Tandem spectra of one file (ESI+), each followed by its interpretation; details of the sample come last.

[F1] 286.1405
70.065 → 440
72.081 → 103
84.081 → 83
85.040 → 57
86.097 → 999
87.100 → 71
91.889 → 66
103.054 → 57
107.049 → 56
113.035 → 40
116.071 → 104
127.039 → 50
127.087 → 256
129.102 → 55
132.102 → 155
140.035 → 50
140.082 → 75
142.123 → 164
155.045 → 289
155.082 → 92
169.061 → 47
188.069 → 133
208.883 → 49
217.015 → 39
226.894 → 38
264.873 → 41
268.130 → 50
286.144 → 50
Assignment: Tentative composition C12H20N3O5+. This scan alone may not settle the call. Retention time: 1.5 min.
Structure candidates for C12H19N3O5 [M+H]+, most likely first: CC(C)CC(NC(=O)CCC1NC(=O)NC1=O)C(=O)O: 0.22; something else: 0.78
Peak assignments: m/z 70.065 C4H8N+; m/z 72.081 C4H10N+; m/z 84.081 C5H10N+; m/z 85.040 C3H5N2O+; m/z 86.097 C5H12N+; m/z 103.054 C8H7+; m/z 107.049 C7H7O+; m/z 113.035 C4H5N2O2+; m/z 116.071 C5H10NO2+; m/z 127.039 C6H7O3+; m/z 127.087 C6H11N2O+; m/z 129.102 C6H13N2O+; m/z 132.102 C6H14NO2+; m/z 140.035 C6H6NO3+; m/z 140.082 C6H10N3O+; m/z 142.123 C8H16NO+; m/z 155.045 C6H7N2O3+; m/z 155.082 C7H11N2O2+; m/z 169.061 C7H9N2O3+; m/z 268.130 C12H18N3O4+ (H2O lost)

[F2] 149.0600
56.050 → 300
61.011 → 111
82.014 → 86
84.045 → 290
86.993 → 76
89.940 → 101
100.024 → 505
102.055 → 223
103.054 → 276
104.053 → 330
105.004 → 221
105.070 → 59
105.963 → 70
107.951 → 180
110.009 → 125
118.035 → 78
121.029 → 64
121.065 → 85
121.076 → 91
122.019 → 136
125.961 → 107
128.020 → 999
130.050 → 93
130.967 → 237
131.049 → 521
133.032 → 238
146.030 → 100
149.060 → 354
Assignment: C9H9O2+; most likely C9H8O2 as [M+H]+. No structure assigned. Much of the strong signal is not assigned to this ion. Retention time: 1.6 min.

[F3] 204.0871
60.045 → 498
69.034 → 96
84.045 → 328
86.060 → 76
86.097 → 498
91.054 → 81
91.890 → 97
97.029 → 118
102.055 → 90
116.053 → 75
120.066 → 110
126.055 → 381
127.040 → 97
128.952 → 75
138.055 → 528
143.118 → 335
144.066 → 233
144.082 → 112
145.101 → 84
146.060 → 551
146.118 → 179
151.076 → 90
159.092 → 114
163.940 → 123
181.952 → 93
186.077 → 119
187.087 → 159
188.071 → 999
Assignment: Tentative composition C8H14NO5+. Retention time: 1.9 min.
Structure candidates for C8H15NO6 [M+H-H2O]+, most likely first: N-acetylglucosamine, CC(=O)NC1C(O)OC(CO)C(O)C1O: 0.11; N-Acetyl-glucopyranosylamine, CC(=O)NC1OC(CO)C(O)C(O)C1O: 0.07; something else: 0.82
Peak assignments: m/z 60.045 C2H6NO+; m/z 69.034 C4H5O+; m/z 84.045 C4H6NO+; m/z 86.060 C4H8NO+; m/z 86.097 C5H12N+; m/z 91.054 C7H7+; m/z 97.029 C5H5O2+; m/z 102.055 C4H8NO2+; m/z 120.066 C4H10NO3+ (C4H4O2 lost); m/z 126.055 C6H8NO2+ (C2H6O3 lost); m/z 127.040 C6H7O3+ (C2H7NO2 lost); m/z 138.055 C7H8NO2+ (CH6O3 lost); m/z 144.066 C6H10NO3+ (C2H4O2 lost); m/z 186.077 C8H12NO4+ (H2O lost)

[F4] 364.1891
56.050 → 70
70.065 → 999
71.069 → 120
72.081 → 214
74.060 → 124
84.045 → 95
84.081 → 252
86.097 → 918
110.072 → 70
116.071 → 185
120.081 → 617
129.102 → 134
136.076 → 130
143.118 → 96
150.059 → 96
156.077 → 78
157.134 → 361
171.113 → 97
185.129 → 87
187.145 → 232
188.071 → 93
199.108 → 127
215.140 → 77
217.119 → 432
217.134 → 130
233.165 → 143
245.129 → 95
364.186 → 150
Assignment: Tentative composition C15H30N3O5S+. Retention time: 2.2 min.
Peak assignments: m/z 56.050 C3H6N+; m/z 70.065 C4H8N+; m/z 72.081 C4H10N+; m/z 74.060 C3H8NO+; m/z 84.045 C4H6NO+; m/z 84.081 C5H10N+; m/z 86.097 C5H12N+; m/z 110.072 C5H8N3+; m/z 116.071 C5H10NO2+; m/z 120.081 C8H10N+; m/z 129.102 C6H13N2O+; m/z 136.076 C8H10NO+; m/z 143.118 C7H15N2O+; m/z 150.059 C5H12NO2S+; m/z 156.077 C6H10N3O2+; m/z 157.134 C8H17N2O+; m/z 171.113 C8H15N2O2+; m/z 185.129 C9H17N2O2+; m/z 187.145 C9H19N2O2+; m/z 188.071 C11H10NO2+; m/z 199.108 C9H15N2O3+; m/z 215.140 C10H19N2O3+; m/z 217.119 C9H17N2O4+; m/z 217.134 C13H17N2O+; m/z 233.165 C14H21N2O+; m/z 245.129 C14H17N2O2+

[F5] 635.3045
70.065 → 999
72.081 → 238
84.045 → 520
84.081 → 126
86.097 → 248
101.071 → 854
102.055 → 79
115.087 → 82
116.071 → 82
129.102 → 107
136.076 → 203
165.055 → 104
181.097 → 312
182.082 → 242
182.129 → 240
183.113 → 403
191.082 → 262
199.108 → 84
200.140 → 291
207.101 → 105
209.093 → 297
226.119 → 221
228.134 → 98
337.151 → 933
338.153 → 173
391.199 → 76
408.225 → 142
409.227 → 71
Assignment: Tentatively CC(C)C(NC(=O)C(CCC(N)=O)NC(=O)C1CCCN1C(=O)C(N)CCC(=O)O)C(=O)NC(Cc1ccc(O)cc1)C(=O)O or a related isomer (C29H42N6O10, [M+H]+). Retention time: 2.2 min.
Structure candidates for C29H42N6O10 [M+H]+, most likely first: CC(C)C(NC(=O)C(CCC(N)=O)NC(=O)C1CCCN1C(=O)C(N)CCC(=O)O)C(=O)NC(Cc1ccc(O)cc1)C(=O)O: 0.16; something else: 0.84
Peak assignments: m/z 70.065 C4H8N+; m/z 72.081 C4H10N+; m/z 84.045 C4H6NO+; m/z 84.081 C5H10N+; m/z 86.097 C5H12N+; m/z 101.071 C4H9N2O+; m/z 102.055 C4H8NO2+; m/z 115.087 C5H11N2O+; m/z 116.071 C5H10NO2+; m/z 129.102 C6H13N2O+; m/z 136.076 C8H10NO+; m/z 165.055 C9H9O3+; m/z 181.097 C9H13N2O2+; m/z 182.082 C9H12NO3+; m/z 182.129 C9H16N3O+; m/z 183.113 C9H15N2O2+; m/z 191.082 C10H11N2O2+; m/z 199.108 C9H15N2O3+; m/z 200.140 C9H18N3O2+; m/z 207.101 C10H13N3O2+•; m/z 209.093 C10H13N2O3+; m/z 226.119 C10H16N3O3+; m/z 228.134 C10H18N3O3+; m/z 391.199 C19H27N4O5+

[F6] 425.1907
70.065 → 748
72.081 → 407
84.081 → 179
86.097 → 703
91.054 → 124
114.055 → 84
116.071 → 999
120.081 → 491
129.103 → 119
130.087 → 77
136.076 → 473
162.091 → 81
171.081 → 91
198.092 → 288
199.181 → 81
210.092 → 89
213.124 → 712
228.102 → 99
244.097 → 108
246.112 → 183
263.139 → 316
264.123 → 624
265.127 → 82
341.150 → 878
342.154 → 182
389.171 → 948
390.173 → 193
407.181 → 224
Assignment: C20H29N2O8+; most likely C20H28N2O8 as [M+H]+. No structure assigned. Class: Carboxylic acids and derivatives. Retention time: 2.3 min.
Structure candidates for C20H28N2O8 [M+H]+, most likely first: O=C(CNC(Cc1ccccc1)C(=O)N1CCCC1C(=O)O)C(O)C(O)C(O)CO (in silico): 0.12; O=C(O)C1CCCN1C(=O)C(Cc1ccccc1)NCC1(O)OC(CO)C(O)C1O (in silico): 0.04; something else: 0.84
Peak assignments: m/z 70.065 C4H8N+; m/z 72.081 C4H10N+; m/z 84.081 C5H10N+; m/z 86.097 C5H12N+; m/z 91.054 C7H7+; m/z 114.055 C5H8NO2+; m/z 116.071 C5H10NO2+; m/z 120.081 C8H10N+; m/z 129.103 C6H13N2O+; m/z 130.087 C6H12NO2+; m/z 136.076 C8H10NO+; m/z 162.091 C10H12NO+; m/z 171.081 C12H11O+; m/z 198.092 C13H12NO+; m/z 199.181 C11H23N2O+; m/z 210.092 C14H12NO+; m/z 213.124 C10H17N2O3+; m/z 228.102 C14H14NO2+; m/z 244.097 C14H14NO3+; m/z 246.112 C14H16NO3+; m/z 263.139 C14H19N2O3+; m/z 264.123 C14H18NO4+; m/z 341.150 C19H21N2O4+ (CH8O4 lost); m/z 389.171 C20H25N2O6+ (2 H2O lost); m/z 407.181 C20H27N2O7+ (H2O lost)

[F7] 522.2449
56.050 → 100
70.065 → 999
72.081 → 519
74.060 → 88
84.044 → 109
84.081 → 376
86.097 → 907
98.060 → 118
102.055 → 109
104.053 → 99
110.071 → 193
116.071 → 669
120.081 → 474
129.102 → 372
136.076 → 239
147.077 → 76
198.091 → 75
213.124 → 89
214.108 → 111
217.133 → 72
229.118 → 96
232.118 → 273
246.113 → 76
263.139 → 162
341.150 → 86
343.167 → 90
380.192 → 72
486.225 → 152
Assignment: Tentative composition C25H36N3O9+. Retention time: 2.3 min.
Peak assignments: m/z 56.050 C3H6N+; m/z 70.065 C4H8N+; m/z 72.081 C4H10N+; m/z 74.060 C3H8NO+; m/z 84.044 C4H6NO+; m/z 84.081 C5H10N+; m/z 86.097 C5H12N+; m/z 98.060 C5H8NO+; m/z 102.055 C4H8NO2+; m/z 110.071 C5H8N3+; m/z 116.071 C5H10NO2+; m/z 120.081 C8H10N+; m/z 129.102 C6H13N2O+; m/z 136.076 C8H10NO+; m/z 147.077 C5H11N2O3+; m/z 198.091 C13H12NO+; m/z 213.124 C10H17N2O3+; m/z 214.108 C10H16NO4+; m/z 217.133 C13H17N2O+; m/z 229.118 C10H17N2O4+; m/z 232.118 C10H18NO5+; m/z 246.113 C14H16NO3+; m/z 263.139 C14H19N2O3+; m/z 341.150 C19H21N2O4+; m/z 343.167 C19H23N2O4+; m/z 380.192 C16H30NO9+; m/z 486.225 C25H32N3O7+ (2 H2O lost)

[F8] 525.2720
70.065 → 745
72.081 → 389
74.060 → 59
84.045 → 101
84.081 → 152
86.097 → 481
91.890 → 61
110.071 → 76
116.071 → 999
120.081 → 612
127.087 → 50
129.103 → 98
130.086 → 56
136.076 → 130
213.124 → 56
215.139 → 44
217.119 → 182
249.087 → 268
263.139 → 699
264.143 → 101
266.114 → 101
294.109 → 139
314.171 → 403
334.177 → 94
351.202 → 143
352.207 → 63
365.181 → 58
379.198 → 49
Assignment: Possibly a dimer of the ion at 263.139. By mass alone: 136.076 C8H10NO+, 130.086 C6H12NO2+, 129.103 C6H13N2O+, 127.087 C6H11N2O+, 120.081 C8H10N+, 116.071 C5H10NO2+, 110.071 C5H8N3+, 86.097 C5H12N+, 84.081 C5H10N+, 84.045 C4H6NO+, 74.060 C3H8NO+, 72.081 C4H10N+, 70.065 C4H8N+. No confident formula. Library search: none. Retention time: 2.3 min.

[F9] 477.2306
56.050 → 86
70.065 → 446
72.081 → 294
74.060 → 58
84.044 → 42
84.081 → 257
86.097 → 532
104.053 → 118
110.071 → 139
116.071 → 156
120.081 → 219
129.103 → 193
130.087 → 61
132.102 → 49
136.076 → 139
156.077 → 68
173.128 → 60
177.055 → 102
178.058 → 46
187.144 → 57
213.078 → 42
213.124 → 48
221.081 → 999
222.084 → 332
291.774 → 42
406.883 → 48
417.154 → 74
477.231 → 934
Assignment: By mass alone: 173.128 C8H17N2O2+, 156.077 C6H10N3O2+, 136.076 C8H10NO+, 130.087 C6H12NO2+, 129.103 C6H13N2O+, 120.081 C8H10N+, 116.071 C5H10NO2+, 110.071 C5H8N3+, 86.097 C5H12N+, 84.081 C5H10N+, 74.060 C3H8NO+, 72.081 C4H10N+, 70.065 C4H8N+, 56.050 C3H6N+. No confident formula. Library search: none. Retention time: 2.5 min.

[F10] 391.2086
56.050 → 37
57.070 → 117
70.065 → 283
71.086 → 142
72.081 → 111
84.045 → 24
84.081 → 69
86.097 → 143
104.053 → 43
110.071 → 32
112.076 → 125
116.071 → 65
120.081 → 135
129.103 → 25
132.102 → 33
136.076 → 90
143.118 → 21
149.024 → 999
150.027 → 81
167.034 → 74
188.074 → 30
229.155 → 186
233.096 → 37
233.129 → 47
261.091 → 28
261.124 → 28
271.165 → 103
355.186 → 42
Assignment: C17H31N2O8+; most likely C17H30N2O8 as [M+H]+. No structure assigned. Class: Carboxylic acids and derivatives. This scan alone may not settle the call. Retention time: 2.5 min.
Peak assignments: m/z 57.070 C4H9+; m/z 70.065 C4H8N+; m/z 71.086 C5H11+; m/z 72.081 C4H10N+; m/z 84.081 C5H10N+; m/z 86.097 C5H12N+; m/z 112.076 C6H10NO+; m/z 116.071 C5H10NO2+; m/z 120.081 C8H10N+; m/z 136.076 C8H10NO+; m/z 149.024 C8H5O3+; m/z 167.034 C8H7O4+; m/z 229.155 C11H21N2O3+; m/z 271.165 C13H23N2O4+; m/z 355.186 C17H27N2O6+ (2 H2O lost)

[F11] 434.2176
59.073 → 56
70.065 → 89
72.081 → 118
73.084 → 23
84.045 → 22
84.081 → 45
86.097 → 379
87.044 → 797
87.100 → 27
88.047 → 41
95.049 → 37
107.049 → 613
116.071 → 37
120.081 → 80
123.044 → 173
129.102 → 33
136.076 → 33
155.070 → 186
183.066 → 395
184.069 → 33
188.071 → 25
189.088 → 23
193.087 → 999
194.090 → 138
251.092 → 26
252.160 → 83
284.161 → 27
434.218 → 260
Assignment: Tentative composition C23H32NO7+. Retention time: 2.5 min.
Peak assignments: m/z 70.065 C4H8N+; m/z 72.081 C4H10N+; m/z 84.081 C5H10N+; m/z 86.097 C5H12N+; m/z 87.044 C4H7O2+; m/z 107.049 C7H7O+; m/z 120.081 C8H10N+; m/z 123.044 C7H7O2+; m/z 155.070 C8H11O3+; m/z 183.066 C9H11O4+; m/z 193.087 C11H13O3+; m/z 252.160 C14H22NO3+; m/z 434.218 precursor

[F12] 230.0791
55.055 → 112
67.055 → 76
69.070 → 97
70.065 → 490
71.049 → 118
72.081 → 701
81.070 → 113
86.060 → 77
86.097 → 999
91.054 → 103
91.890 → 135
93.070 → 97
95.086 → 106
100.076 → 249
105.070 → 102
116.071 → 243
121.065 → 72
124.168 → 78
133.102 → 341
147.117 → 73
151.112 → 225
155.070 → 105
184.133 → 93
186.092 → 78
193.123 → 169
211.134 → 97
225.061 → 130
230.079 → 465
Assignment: The ion is C11H13NNaO3+. This ion alone may not settle the call. Retention time: 2.7 min.
Peak assignments: m/z 55.055 C4H7+; m/z 67.055 C5H7+; m/z 69.070 C5H9+; m/z 70.065 C4H8N+; m/z 71.049 C4H7O+; m/z 72.081 C4H10N+; m/z 81.070 C6H9+; m/z 86.060 C4H8NO+; m/z 91.054 C7H7+; m/z 93.070 C7H9+; m/z 95.086 C7H11+; m/z 100.076 C5H10NO+; m/z 105.070 C8H9+; m/z 116.071 C5H10NO2+; m/z 121.065 C8H9O+; m/z 133.102 C10H13+ (CNNaO3 lost); m/z 155.070 C8H11O3+ (C3H2NNa lost); m/z 230.079 precursor

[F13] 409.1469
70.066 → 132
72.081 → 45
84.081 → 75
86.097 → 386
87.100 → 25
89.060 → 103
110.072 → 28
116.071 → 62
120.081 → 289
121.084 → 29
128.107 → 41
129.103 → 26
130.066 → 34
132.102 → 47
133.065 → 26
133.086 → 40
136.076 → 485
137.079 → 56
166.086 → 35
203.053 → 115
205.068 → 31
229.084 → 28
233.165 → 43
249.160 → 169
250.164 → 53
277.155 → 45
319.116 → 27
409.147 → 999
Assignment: By mass alone: 136.076 C8H10NO+, 133.086 C6H13O3+, 132.102 C6H14NO2+, 130.066 C9H8N+, 129.103 C6H13N2O+, 128.107 C7H14NO+, 120.081 C8H10N+, 116.071 C5H10NO2+, 110.072 C5H8N3+, 89.060 C4H9O2+, 86.097 C5H12N+, 84.081 C5H10N+, 72.081 C4H10N+, 70.066 C4H8N+. Ranked ion formulas (unconfirmed): C16H21N6O7+ (96% of fragment height). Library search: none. Retention time: 2.8 min.

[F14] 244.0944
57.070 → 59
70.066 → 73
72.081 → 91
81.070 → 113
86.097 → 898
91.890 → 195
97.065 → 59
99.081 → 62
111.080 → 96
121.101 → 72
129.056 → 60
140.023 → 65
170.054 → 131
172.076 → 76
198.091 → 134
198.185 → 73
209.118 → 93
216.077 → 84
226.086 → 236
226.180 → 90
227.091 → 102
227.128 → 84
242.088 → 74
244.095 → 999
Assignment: Tentative composition C12H15NNaO3+. This scan alone may not settle the call. Retention time: 3.0 min.
Structure candidates for C12H15NO3 [M+Na]+, most likely first: Metaxalone, Cc1cc(C)cc(OCC2CN=C(O)O2)c1: 0.21; something else: 0.79
Peak assignments: m/z 57.070 C4H9+; m/z 70.066 C4H8N+; m/z 72.081 C4H10N+; m/z 81.070 C6H9+; m/z 86.097 C5H12N+; m/z 97.065 C6H9O+; m/z 99.081 C6H11O+; m/z 111.080 C7H11O+; m/z 121.101 C9H13+; m/z 172.076 C11H10NO+ (CH5NaO2 lost)

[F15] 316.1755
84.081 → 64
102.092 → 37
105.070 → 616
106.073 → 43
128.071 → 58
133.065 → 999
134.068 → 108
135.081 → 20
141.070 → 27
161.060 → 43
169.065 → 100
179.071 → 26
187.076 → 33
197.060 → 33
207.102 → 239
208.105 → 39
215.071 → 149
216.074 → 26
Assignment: Ranked ion formulas (unconfirmed): C15H26NO6+ (70% of fragment height). Under C15H26NO6+: fragments: 207.102 C12H15O3+, 169.065 C12H9O+, 161.060 C10H9O2+, 133.065 C9H9O+, 128.071 C6H10NO2+, 105.070 C8H9+, 84.081 C5H10N+. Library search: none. Retention time: 3.1 min.

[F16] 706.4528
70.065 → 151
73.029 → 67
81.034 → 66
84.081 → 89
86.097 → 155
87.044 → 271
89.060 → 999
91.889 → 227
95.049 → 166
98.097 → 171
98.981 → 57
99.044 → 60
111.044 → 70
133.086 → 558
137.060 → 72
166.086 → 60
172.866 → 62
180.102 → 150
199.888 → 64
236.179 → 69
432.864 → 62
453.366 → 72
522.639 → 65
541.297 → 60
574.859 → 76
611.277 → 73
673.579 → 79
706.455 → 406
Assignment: Ranked ion formulas (unconfirmed): C39H64NO10+ (73% of fragment height). Under C39H64NO10+: peaks explained: 180.102 C10H14NO2+, 166.086 C9H12NO2+, 137.060 C8H9O2+, 111.044 C6H7O2+, 99.044 C5H7O2+, 95.049 C6H7O+, 87.044 C4H7O2+, 81.034 C5H5O+, 73.029 C3H5O2+. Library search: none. Retention time: 3.3 min.

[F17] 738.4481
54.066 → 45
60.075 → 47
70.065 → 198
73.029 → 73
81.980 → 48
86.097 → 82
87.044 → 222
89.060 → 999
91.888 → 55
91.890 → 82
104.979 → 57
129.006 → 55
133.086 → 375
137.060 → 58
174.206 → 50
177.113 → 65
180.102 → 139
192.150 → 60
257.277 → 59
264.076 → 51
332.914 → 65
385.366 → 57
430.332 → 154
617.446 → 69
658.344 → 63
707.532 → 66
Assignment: Tentative composition C32H68NO17+. This spectrum alone may not be enough to confirm it. Retention time: 3.4 min.
Structure candidates for C32H64O17 [M+NH4]+, most likely first: CC(=O)OCCOCCOCCOCCOCCOCCOCCOCCOCCOCCOCCOCCOCCOCCOCCO: 0.20; something else: 0.80
Peak assignments: m/z 73.029 C3H5O2+; m/z 87.044 C4H7O2+; m/z 89.060 C4H9O2+; m/z 133.086 C6H13O3+; m/z 137.060 C8H9O2+; m/z 177.113 C8H17O4+; m/z 180.102 C10H14NO2+

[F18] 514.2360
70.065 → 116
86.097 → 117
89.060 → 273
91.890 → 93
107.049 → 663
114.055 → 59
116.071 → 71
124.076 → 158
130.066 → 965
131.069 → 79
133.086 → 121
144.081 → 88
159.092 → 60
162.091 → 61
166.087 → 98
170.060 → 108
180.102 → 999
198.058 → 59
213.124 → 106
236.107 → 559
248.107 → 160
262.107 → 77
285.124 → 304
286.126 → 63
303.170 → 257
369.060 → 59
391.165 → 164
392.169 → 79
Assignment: Tentative composition C30H32N3O5+. This scan alone may not settle the call. Retention time: 3.4 min.
Peak assignments: m/z 70.065 C4H8N+; m/z 86.097 C5H12N+; m/z 107.049 C7H7O+; m/z 114.055 C5H8NO2+; m/z 116.071 C5H10NO2+; m/z 124.076 C7H10NO+; m/z 130.066 C9H8N+; m/z 144.081 C10H10N+; m/z 159.092 C10H11N2+; m/z 162.091 C10H12NO+; m/z 166.087 C9H12NO2+; m/z 170.060 C11H8NO+; m/z 180.102 C10H14NO2+; m/z 213.124 C10H17N2O3+; m/z 236.107 C16H14NO+; m/z 248.107 C17H14NO+; m/z 285.124 C16H17N2O3+; m/z 303.170 C17H23N2O3+; m/z 391.165 C23H23N2O4+

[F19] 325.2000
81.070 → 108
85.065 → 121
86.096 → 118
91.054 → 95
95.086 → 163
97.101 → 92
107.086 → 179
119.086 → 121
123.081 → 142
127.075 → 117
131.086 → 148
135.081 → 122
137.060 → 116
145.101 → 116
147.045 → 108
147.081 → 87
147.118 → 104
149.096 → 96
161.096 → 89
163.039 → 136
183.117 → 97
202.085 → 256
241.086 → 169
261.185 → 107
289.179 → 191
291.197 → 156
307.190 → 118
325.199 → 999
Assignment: Mass differences fit H2O to 307.190, 2 H2O to 289.179, CH2O2 + H2O to 261.185. By mass alone: 149.096 C10H13O+, 147.118 C11H15+, 145.101 C11H13+, 137.060 C8H9O2+, 135.081 C9H11O+, 131.086 C10H11+, 127.075 C7H11O2+, 123.081 C8H11O+, 119.086 C9H11+, 107.086 C8H11+, 97.101 C7H13+, 95.086 C7H11+, 91.054 C7H7+, 86.096 C5H12N+, 85.065 C5H9O+, 81.070 C6H9+. No confident formula. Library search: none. Retention time: 3.5 min.

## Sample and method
Sample origin: Homo sapiens
Acquired on: Q Exactive
Preparation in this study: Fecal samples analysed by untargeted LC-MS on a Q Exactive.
Clinical group: inflammatory bowel disease
Material: feces
Data set: IBD Stool Samples Metabolomics
MassIVE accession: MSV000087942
